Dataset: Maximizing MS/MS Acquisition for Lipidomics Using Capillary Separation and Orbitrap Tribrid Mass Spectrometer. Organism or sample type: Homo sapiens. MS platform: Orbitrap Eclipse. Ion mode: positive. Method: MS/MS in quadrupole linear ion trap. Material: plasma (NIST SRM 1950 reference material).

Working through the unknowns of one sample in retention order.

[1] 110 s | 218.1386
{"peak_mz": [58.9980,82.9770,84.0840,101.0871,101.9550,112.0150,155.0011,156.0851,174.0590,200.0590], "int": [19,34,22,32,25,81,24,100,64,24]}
Ion formula probably C10H20NO4+. Much of the strong signal is not assigned to this ion.

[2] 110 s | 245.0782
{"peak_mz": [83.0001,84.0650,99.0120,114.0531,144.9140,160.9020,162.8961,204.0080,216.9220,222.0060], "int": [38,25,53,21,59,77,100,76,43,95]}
Ion formula probably C12H14NaO4+. Much of the strong signal is not assigned to this ion.

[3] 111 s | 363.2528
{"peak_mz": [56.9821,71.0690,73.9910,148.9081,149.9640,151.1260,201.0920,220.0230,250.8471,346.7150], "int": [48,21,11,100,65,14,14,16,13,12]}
Ion formula probably C22H35O4+. Much of the strong signal is not assigned to this ion.

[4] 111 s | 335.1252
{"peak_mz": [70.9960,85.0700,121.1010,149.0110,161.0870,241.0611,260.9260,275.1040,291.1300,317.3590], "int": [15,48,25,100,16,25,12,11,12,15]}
Losses from the precursor: C2H4O2 to 275.1040.

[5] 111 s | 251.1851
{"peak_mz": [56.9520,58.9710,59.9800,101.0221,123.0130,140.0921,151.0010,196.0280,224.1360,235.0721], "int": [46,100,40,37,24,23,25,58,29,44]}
No annotation.

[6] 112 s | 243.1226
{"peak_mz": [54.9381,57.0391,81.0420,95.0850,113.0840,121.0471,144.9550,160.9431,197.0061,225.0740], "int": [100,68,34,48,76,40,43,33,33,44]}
Unassigned.

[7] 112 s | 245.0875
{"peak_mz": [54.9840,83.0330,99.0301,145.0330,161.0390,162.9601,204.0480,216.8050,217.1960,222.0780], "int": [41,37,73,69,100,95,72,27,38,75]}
Losses from the precursor: C6H10O4 to 99.0301.

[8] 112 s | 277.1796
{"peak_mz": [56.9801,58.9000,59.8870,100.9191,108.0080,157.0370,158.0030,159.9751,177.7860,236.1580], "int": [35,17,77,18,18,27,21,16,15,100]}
Not annotated.

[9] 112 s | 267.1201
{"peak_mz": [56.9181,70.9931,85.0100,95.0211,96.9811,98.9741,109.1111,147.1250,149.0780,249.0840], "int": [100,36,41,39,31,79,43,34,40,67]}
No annotation.

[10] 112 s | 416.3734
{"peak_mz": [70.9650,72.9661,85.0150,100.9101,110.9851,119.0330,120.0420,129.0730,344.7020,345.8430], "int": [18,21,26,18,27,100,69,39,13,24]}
Ion formula probably C24H50NO4+. Class: Fatty Acyls.

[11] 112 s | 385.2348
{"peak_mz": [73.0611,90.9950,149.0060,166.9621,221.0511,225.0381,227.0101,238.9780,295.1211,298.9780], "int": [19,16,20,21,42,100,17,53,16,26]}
Composition C22H34NaO4+; not identified further. Another ion of the same compound would help confirm this. Much of the strong signal is not assigned to this ion.

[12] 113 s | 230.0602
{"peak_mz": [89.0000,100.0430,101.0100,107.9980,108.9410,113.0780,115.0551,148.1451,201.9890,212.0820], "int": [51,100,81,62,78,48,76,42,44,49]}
No confident match or formula.

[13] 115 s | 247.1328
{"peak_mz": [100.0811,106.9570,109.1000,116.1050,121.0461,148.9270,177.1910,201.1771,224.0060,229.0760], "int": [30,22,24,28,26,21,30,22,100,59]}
Ion formula probably C15H19O3+. Much of the strong signal is not assigned to this ion.

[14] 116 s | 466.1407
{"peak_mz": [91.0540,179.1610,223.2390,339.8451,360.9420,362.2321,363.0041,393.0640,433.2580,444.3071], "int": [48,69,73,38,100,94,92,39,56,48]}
No annotation.

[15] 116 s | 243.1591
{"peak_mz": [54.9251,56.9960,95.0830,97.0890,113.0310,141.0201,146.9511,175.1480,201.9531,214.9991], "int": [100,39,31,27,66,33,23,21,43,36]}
Ion formula probably C13H23O4+. Another ion of the same compound would help confirm this. Much of the strong signal is not assigned to this ion.

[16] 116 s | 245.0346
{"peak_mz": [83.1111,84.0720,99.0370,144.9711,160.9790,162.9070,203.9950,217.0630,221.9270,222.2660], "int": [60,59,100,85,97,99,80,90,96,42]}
No annotation.

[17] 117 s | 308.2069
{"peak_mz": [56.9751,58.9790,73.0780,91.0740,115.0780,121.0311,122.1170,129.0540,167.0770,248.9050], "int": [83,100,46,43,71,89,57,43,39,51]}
Not annotated.

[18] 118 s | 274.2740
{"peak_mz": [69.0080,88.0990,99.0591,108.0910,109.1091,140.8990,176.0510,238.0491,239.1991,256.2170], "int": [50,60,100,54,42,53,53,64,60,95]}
Ion formula probably C16H36NO2+.

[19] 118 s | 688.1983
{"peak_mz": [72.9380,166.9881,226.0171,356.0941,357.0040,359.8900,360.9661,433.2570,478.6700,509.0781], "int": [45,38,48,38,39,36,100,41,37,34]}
No annotation.

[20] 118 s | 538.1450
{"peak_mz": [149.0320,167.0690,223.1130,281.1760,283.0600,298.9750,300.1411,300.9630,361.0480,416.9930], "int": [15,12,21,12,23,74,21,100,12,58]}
No annotation.

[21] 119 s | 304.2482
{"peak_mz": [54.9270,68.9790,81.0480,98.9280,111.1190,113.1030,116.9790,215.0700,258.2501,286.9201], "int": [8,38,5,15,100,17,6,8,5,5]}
Ion formula probably C16H34NO4+. Another ion of the same compound would help confirm this. Much of the strong signal is not assigned to this ion.

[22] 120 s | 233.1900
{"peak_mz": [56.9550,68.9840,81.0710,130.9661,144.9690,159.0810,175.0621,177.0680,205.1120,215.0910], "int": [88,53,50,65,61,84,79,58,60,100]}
Ion formula probably C16H25O+.

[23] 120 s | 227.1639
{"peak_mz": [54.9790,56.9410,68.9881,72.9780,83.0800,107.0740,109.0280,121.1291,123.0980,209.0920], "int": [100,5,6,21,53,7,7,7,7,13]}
Composition C13H23O3+; not identified further. A better scan would help confirm this. Much of the strong signal is not assigned to this ion.

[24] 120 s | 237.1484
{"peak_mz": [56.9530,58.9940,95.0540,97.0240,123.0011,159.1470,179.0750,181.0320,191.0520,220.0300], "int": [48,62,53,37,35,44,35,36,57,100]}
Ion formula probably C14H21O3+. A better scan would help confirm this. Much of the strong signal is not assigned to this ion.

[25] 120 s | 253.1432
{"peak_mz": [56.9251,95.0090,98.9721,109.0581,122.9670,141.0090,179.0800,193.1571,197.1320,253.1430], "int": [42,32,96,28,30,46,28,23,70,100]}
No annotation.

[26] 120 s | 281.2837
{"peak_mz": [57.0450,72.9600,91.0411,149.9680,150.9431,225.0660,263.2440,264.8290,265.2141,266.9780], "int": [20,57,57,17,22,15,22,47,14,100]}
Unknown.

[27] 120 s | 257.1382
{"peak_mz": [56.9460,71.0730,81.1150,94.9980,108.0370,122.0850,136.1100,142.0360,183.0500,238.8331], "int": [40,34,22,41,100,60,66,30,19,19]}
No confident match or formula.

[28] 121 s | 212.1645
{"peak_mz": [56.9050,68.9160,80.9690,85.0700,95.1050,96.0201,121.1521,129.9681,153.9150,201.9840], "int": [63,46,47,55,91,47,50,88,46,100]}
Ion formula probably C12H22NO2+. Much of the strong signal is not assigned to this ion.

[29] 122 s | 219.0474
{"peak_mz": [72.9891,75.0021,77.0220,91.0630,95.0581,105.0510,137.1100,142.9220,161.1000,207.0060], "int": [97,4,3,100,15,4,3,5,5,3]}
Ion formula probably C12H11O2S+. Another ion of the same compound would help confirm this. Much of the strong signal is not assigned to this ion.

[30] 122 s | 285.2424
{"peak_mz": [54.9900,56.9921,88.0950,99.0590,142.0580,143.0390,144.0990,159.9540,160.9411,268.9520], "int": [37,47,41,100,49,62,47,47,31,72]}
No annotation.

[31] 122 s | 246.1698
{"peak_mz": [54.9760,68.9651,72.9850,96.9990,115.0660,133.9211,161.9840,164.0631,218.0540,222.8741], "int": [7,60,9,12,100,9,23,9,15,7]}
Ion formula probably C12H24NO4+. Much of the strong signal is not assigned to this ion.

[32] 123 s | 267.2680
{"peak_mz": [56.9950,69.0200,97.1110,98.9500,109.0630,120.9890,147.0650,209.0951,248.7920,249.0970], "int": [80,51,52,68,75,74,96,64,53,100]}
No annotation.

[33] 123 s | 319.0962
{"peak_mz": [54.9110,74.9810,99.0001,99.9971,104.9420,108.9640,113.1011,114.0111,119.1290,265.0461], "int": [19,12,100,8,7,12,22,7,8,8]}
Unknown.

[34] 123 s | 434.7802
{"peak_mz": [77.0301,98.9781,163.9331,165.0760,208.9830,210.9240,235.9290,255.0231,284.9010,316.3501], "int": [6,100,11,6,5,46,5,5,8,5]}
Reads as inorganic or metal-containing ion.
